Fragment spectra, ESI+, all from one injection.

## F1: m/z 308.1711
strong (>30%): 195.113 [C10H15N2O2+] 308.172 [precursor]
medium (5-30%): 167.118 [C9H15N2O+] 176.057 [C7H6N5O+]
weak (<5%): 98.060 [C5H8NO+] 125.071 [C6H9N2O+]
Best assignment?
C14H22N5O3+; most likely C14H21N5O3 as [M+H]+. No structure assigned. tR 37 s.

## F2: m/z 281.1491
strong (>30%): 136.076 [C8H10NO+] 182.081 [C9H12NO3+ (C5H9NO lost)]
medium (5-30%): 119.049 [C8H7O+] 165.055 [C9H9O3+] 235.144 [C13H19N2O2+ (CH2O2 lost)] 281.149 [precursor]
What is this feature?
C14H21N2O4+; most likely C14H20N2O4 as [M+H]+. No structure assigned. Likely class: Carboxylic acids and derivatives. tR 39 s.
Ranked candidates for C14H20N2O4 [M+H]+: 13% Val-Tyr, CC(C)C(N)C(=O)NC(Cc1ccc(O)cc1)C(=O)O; 9% 2-(5-aminopentanoylamino)-3-(4-hydroxyphenyl)propanoic acid, NCCCCC(=O)NC(Cc1ccc(O)cc1)C(=O)O; 6% Tyrosyl-Valine, CC(C)C(NC(=O)C(N)Cc1ccc(O)cc1)C(=O)O; 72% not listed

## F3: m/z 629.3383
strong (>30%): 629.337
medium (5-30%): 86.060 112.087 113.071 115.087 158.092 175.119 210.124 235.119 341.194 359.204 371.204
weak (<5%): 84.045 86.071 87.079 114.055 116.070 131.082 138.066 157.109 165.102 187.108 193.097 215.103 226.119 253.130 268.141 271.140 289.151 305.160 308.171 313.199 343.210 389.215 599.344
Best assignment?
Fragments with one fitting formula: 138.066 C6H8N3O+, 131.082 C5H11N2O2+, 116.070 C5H10NO2+, 115.087 C5H11N2O+, 114.055 C5H8NO2+, 113.071 C5H9N2O+, 86.060 C4H8NO+, 84.045 C4H6NO+. Often a marker: 84.045 (glutamate or glutamine fragment); isomers are possible. tR 41 s.

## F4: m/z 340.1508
strong (>30%): 114.055 [C5H8NO2+] 150.055 [C8H8NO2+] 165.066 [C8H9N2O2+] 306.144 322.139 [C15H20N3O5+ (H2O lost)] 323.148 [C15H21N3O5+•] 340.149 [precursor]
medium (5-30%): 110.071 [C5H8N3+] 112.076 [C6H10NO+] 115.087 [C5H11N2O+] 116.071 [C5H10NO2+] 148.039 [C8H6NO2+] 149.071 [C8H9N2O+] 152.071 [C8H10NO2+] 158.081 [C7H12NO3+] 166.051 [C8H8NO3+] 167.082 [C8H11N2O2+] 173.092 [C7H13N2O3+] 178.072 191.103 [C7H15N2O4+] 208.083 216.114 [C12H14N3O+] 217.098 [C12H13N2O2+] 224.079 [C10H12N2O4+•] 234.124 [C12H16N3O2+] 245.080 [C14H13O4+ (CH9N3O2 lost)] 263.090 271.097 273.075 276.133 280.128 [C13H18N3O4+ (C2H4O2 lost)] 289.108 [C14H15N3O4+•] 294.135 299.091 304.127 317.102
What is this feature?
Best ion formula, uncertain: C15H22N3O6+. tR 44 s.

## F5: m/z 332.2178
strong (>30%): 86.097 [C5H12N+] 185.165 [C10H21N2O+] 213.160 [C11H21N2O2+]
medium (5-30%): 215.139 [C10H19N2O3+]
weak (<5%): 233.149 [C10H21N2O4+ (C5H9NO lost)] 286.165 [C14H24NO5+ (CH6N2 lost)] 314.207 [C15H28N3O4+ (H2O lost)]
What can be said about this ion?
[M+H]+ of C15H29N3O5; a weak lead is Leu-Val-Thr, CC(C)CC(N)C(=O)NC(C(=O)NC(C(=O)O)C(C)O)C(C)C or something close to it. Likely class: Polypeptides. tR 44 s.
Ranked candidates for C15H29N3O5 [M+H]+: 9% Leu-Val-Thr, CC(C)CC(N)C(=O)NC(C(=O)NC(C(=O)O)C(C)O)C(C)C; 5% Val-Leu-Thr, CC(C)CC(NC(=O)C(N)C(C)C)C(=O)NC(C(=O)O)C(C)O; 4% Ile-Val-Thr, CCC(C)C(N)C(=O)NC(C(=O)NC(C(=O)O)C(C)O)C(C)C; 82% not listed

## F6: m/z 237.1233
strong (>30%): 123.055 [C6H7N2O+] 237.123 [precursor]
medium (5-30%): 120.081 [C8H10N+]
weak (<5%): 146.060 [C9H8NO+ (C3H9NO2 lost)] 194.137
What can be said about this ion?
Best ion formula, uncertain: C12H17N2O3+. tR 45 s.

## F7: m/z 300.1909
strong (>30%): 140.143 [C9H18N+] 187.108 [C8H15N2O3+] 300.192 [precursor]
medium (5-30%): 84.081 [C5H10N+] 86.097 [C5H12N+] 283.165 [C14H23N2O4+ (NH3 lost)]
weak (<5%): 126.091 [C7H12NO+] 170.081 [C8H12NO3+] 201.124 [C9H17N2O3+ (C5H9NO lost)]
Which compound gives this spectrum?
Best ion formula, uncertain: C14H26N3O4+. A better scan would help confirm this. tR 45 s.

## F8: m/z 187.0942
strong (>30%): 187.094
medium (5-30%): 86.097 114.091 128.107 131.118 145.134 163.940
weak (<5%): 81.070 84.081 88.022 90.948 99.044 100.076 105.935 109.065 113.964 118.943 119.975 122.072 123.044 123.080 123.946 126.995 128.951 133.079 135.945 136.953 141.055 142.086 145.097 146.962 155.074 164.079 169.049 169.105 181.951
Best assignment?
Fragments with one fitting formula: 141.055 C7H9O3+, 84.081 C5H10N+. tR 47 s.

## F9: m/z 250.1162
strong (>30%): 250.116 [precursor]
medium (5-30%): 84.081 [C5H10N+] 86.097 [C5H12N+] 110.071 [C5H8N3+] 123.092 [C7H11N2+] 128.071 [C6H10NO2+] 147.113 [C6H15N2O2+] 204.139
weak (<5%): 81.034 [C5H5O+] 100.076 [C5H10NO+] 112.023 114.055 [C5H8NO2+] 116.070 [C5H10NO2+] 129.103 [C6H13N2O+] 130.087 [C6H12NO2+] 134.032 [C4H5N3NaO+] 166.073 169.939 171.149 175.119 176.055 183.033 185.164 190.086 197.103 226.954 232.135 233.129
What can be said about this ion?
C10H17N3NaO3+; most likely C10H17N3O3 as [M+Na]+. No structure assigned. Likely class: Carboxylic acids and derivatives. Another ion of the same compound would help confirm this. tR 49 s.

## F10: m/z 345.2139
strong (>30%): 86.097 [C5H12N+] 129.102 [C6H13N2O+] 157.097 [C7H13N2O2+] 157.134 [C8H17N2O+] 161.092 [C6H13N2O3+] 185.129 [C9H17N2O2+] 189.123 [C8H17N2O3+]
medium (5-30%): 115.087 [C5H11N2O+] 118.086 [C5H12NO2+] 140.082 [C6H10N3O+] 143.081 [C6H11N2O2+] 175.119 [C6H15N4O2+] 182.129 [C9H16N3O+] 183.113 [C9H15N2O2+] 197.103 [C8H13N4O2+] 200.140 [C9H18N3O2+] 203.139 [C9H19N2O3+] 210.123 [C10H16N3O2+] 211.144 [C11H19N2O2+] 228.134 [C10H18N3O3+] 256.165 [C12H22N3O3+ (C3H7NO2 lost)] 327.202 [C15H27N4O4+ (H2O lost)]
weak (<5%): 83.061 [C4H7N2+] 112.087 [C5H10N3+] 116.071 [C5H10NO2+] 143.118 [C7H15N2O+]
What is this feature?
C15H29N4O5+; most likely C15H28N4O5 as [M+H]+. No structure assigned. tR 49 s.

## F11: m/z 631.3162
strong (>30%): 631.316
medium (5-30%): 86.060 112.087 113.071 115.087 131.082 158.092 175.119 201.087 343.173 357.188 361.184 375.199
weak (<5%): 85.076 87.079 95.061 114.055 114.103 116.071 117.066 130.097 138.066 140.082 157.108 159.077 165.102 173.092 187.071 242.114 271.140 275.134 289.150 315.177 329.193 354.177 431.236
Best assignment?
Fragments with one fitting formula: 159.077 C6H11N2O3+, 157.108 C6H13N4O+, 140.082 C6H10N3O+, 138.066 C6H8N3O+, 131.082 C5H11N2O2+, 130.097 C5H12N3O+, 117.066 C4H9N2O2+, 116.071 C5H10NO2+, 115.087 C5H11N2O+, 114.055 C5H8NO2+, 113.071 C5H9N2O+, 86.060 C4H8NO+. tR 51 s.

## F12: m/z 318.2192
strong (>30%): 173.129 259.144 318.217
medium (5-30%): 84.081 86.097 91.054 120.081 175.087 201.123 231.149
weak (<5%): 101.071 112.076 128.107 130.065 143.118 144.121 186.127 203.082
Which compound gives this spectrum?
Fragments with one fitting formula: 120.081 C8H10N+, 101.071 C4H9N2O+, 91.054 C7H7+, 86.097 C5H12N+, 84.081 C5H10N+. Often a marker: 84.081 (lysine or pipecolate immonium); isomers are possible. tR 52 s.

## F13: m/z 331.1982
strong (>30%): 86.097 [C5H12N+] 157.134 [C8H17N2O+] 186.124 [C8H16N3O2+]
medium (5-30%): 84.081 [C5H10N+] 90.055 [C3H8NO2+] 127.087 [C6H11N2O+] 129.102 [C6H13N2O+] 141.102 [C7H13N2O+] 143.118 [C7H15N2O+] 147.076 [C5H11N2O3+] 157.076 [C10H9N2+] 169.097 [C8H13N2O2+] 171.113 [C8H15N2O2+] 185.128 [C9H17N2O2+] 203.139 [C9H19N2O3+] 214.119 [C9H16N3O3+] 242.150 [C11H20N3O3+ (C3H7NO2 lost)] 296.138 313.164 [C14H23N3O5+•] 314.148
weak (<5%): 118.086 [C5H12NO2+] 129.066 [C5H9N2O2+] 185.071 [C11H9N2O+] 297.144
Annotation?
Best ion formula, uncertain: C14H27N4O5+. Another ion of the same compound would help confirm this. tR 53 s.

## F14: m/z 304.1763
strong (>30%): 245.128 [C14H17N2O2+ (CH5N3 lost)] 304.176 [precursor]
medium (5-30%): 98.060 [C5H8NO+] 159.113 [C7H15N2O2+] 217.134 [C13H17N2O+ (C2H5N3O lost)] 287.150 [C15H19N4O2+ (NH3 lost)]
weak (<5%): 120.081 [C8H10N+] 200.107 [C13H14NO+] 244.144 [C14H18N3O+ (CH4N2O lost)]
Best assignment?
Likely N=C(N)NCCCC1NC(=O)C(Cc2ccccc2)NC1=O or a close isomer (C15H21N5O2, [M+H]+). Likely class: Carboxylic acids and derivatives. tR 56 s.
Ranked candidates for C15H21N5O2 [M+H]+: 75% N=C(N)NCCCC1NC(=O)C(Cc2ccccc2)NC1=O; 25% not listed

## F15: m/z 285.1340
strong (>30%): 110.071 [C5H8N3+] 285.134 [precursor]
medium (5-30%): 120.081 [C8H10N+] 166.061 [C7H8N3O2+] 212.118 [C13H14N3+ (C2H3NO2 lost)] 257.140 [C14H17N4O+ (CO lost)] 268.108 [C15H14N3O2+ (NH3 lost)]
weak (<5%): 82.053 83.061 [C4H7N2+]
Identity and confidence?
Likely CYCLO(-HIS-PHE), O=C1NC(Cc2cnc[nH]2)C(=O)NC1Cc1ccccc1 or a close isomer (C15H16N4O2, [M+H]+). Likely class: Carboxylic acids and derivatives. tR 56 s.
Ranked candidates: 71% CYCLO(-HIS-PHE), O=C1NC(Cc2cnc[nH]2)C(=O)NC1Cc1ccccc1 as [M+H]+; 9% Phe-his, NC(Cc1ccccc1)C(=O)NC(Cc1cnc[nH]1)C(=O)O as [M+H-H2O]+; 20% not listed

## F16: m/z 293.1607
strong (>30%): 219.161 [C12H19N4+ (C2H2O3 lost)] 247.155 [C13H19N4O+ (CH2O2 lost)] 293.160 [precursor]
medium (5-30%): 83.061 [C4H7N2+] 84.045 [C4H6NO+] 95.060 [C5H7N2+] 112.039 [C5H6NO2+] 129.029 [C4H5N2O3+] 130.050 [C5H8NO3+] 134.071 [C7H8N3+] 136.087 [C7H10N3+] 137.107 [C8H13N2+] 139.123 [C8H15N2+] 140.034 [C6H6NO3+] 155.045 [C6H7N2O3+] 158.045 183.040 201.051 219.061 221.176 [C12H21N4+ (C2O3 lost)] 265.166 [C13H21N4O2+ (CO lost)] 275.150 [C14H19N4O2+ (H2O lost)]
weak (<5%): 114.091 [C6H12NO+] 137.035 [C6H5N2O2+] 173.056
Best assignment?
Ion formula C14H21N4O3+; adduct and structure open. Likely class: Carboxylic acids and derivatives. A better scan would help confirm this. tR 58 s.

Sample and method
Species: Amycolatopsis
Acquired on: Q-Exactive
Study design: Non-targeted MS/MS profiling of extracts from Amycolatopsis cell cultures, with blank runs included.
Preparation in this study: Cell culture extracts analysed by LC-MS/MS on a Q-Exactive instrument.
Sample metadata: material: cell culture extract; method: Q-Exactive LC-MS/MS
Title: Amycolatopsis Extracts
